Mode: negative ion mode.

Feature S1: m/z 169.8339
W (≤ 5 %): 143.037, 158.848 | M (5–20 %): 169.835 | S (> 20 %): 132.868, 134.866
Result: Reads as inorganic or metal-containing ion. A better scan would help confirm this. Retention 0.3 min. Energy setting: 77.

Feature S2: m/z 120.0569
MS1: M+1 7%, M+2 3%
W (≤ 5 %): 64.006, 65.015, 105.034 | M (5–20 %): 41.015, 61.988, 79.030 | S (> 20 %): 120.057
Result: Composition C6H6N3-; not identified further. Retention 0.3 min. Energy setting: 77.
Fragment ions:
- m/z 64.006 C3N2-•
- m/z 65.015 C3HN2- loss of C3H5N
- m/z 79.030 C4H3N2- loss of C2H3N
- m/z 105.034 C5H3N3-•
- m/z 120.057 C6H6N3- (precursor)

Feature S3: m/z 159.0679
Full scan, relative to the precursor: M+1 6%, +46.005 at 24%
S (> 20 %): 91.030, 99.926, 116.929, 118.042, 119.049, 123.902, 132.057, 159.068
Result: C8H7N4-; most likely C8H8N4 as [M-H]-. No structure assigned. A better scan would help confirm this. Retention 0.3 min. Energy setting: 77.
Fragment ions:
- m/z 91.030 C5H3N2- loss of C3H4N2
- m/z 118.042 C6H4N3- loss of C2H3N
- m/z 119.049 C6H5N3-•
- m/z 132.057 C7H6N3- loss of HCN
- m/z 159.068 C8H7N4- (precursor)

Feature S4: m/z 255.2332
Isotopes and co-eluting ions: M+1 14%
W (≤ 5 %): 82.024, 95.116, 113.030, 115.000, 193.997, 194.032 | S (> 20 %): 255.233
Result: Ion formula probably C16H31O2-. Retention 0.3 min. Energy setting: 77.

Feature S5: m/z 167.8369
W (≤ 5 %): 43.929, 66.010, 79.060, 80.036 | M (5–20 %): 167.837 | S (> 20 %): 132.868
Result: Reads as inorganic or metal-containing ion. Retention 0.3 min. Energy setting: 77.

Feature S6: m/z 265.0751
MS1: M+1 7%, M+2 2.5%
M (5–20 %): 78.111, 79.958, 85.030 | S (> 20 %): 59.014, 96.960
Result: Ion formula probably C10H17O6S-. A better scan would help confirm this. Retention 0.3 min. Energy setting: 77.
Fragment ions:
- m/z 59.014 C2H3O2-
- m/z 85.030 C4H5O2-
- m/z 96.960 HO4S-

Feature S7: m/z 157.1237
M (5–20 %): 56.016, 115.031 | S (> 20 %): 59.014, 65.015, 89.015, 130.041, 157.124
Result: C9H17O2-; most likely C9H18O2 as [M-H]-. No structure assigned. The spectrum may be mixed. Retention 0.3 min. Energy setting: 77.

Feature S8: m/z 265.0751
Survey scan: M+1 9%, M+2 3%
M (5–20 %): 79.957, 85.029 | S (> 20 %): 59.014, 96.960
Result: Composition C10H17O6S-; not identified further. A better scan would help confirm this. Retention 0.3 min. Energy setting: 77.
Fragment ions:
- m/z 59.014 C2H3O2-
- m/z 85.029 C4H5O2-
- m/z 96.960 HO4S-

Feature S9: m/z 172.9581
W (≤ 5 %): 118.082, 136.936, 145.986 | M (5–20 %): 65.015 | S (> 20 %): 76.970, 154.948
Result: Composition C2H5O5S2-; not identified further. A better scan would help confirm this. The spectrum may be mixed. Retention 0.3 min. Energy setting: 77.
Fragment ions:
- m/z 76.970 CHO2S- loss of CH4O3S
- m/z 154.948 C2H3O4S2- loss of H2O

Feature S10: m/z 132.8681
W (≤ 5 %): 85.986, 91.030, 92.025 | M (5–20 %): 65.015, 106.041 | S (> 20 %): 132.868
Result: Not annotated. Retention 0.3 min. Energy setting: 77.

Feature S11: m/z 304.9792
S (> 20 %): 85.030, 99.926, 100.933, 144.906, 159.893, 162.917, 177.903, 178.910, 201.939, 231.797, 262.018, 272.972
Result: Reads as inorganic or metal-containing ion. Retention 0.3 min. Energy setting: 77.

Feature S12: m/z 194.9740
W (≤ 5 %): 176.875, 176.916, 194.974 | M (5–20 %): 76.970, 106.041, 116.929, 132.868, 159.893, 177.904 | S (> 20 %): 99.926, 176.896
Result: Reads as inorganic or metal-containing ion. The spectrum may be mixed. Retention 0.3 min. Energy setting: 77.

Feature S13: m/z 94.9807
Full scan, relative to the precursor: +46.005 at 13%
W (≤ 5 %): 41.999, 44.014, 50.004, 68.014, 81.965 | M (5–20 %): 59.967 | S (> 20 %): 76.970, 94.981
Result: CH3O3S-; most likely CH4O3S as [M-H]-. No structure assigned. A better scan would help confirm this. Retention 0.3 min. Energy setting: 77.
Fragment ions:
- m/z 76.970 CHO2S- loss of H2O
- m/z 94.981 CH3O3S- (precursor)
Structure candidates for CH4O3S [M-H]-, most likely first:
- 0.29 Methanesulfonic acid, CS(=O)(=O)O
- 0.05 C=S(=O)(O)O
- 0.03 hydroxymethanesulfinic acid, O=S(O)CO
- 0.63 other

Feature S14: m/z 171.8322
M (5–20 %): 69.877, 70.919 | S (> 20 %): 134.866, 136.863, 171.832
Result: Reads as inorganic or metal-containing ion. A better scan would help confirm this. Retention 0.3 min. Energy setting: 77.

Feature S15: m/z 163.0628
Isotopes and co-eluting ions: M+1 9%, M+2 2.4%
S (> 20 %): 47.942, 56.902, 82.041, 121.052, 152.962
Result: C7H7N4O-; most likely C7H8N4O as [M-H]-. No structure assigned. Retention 0.3 min. Energy setting: 77.
Fragment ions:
- m/z 82.041 C3H4N3- loss of C4H3NO
- m/z 121.052 C5H5N4- loss of C2H2O

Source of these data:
Mass spectrometer: Thermo Orbitrap Exploris 240
Sample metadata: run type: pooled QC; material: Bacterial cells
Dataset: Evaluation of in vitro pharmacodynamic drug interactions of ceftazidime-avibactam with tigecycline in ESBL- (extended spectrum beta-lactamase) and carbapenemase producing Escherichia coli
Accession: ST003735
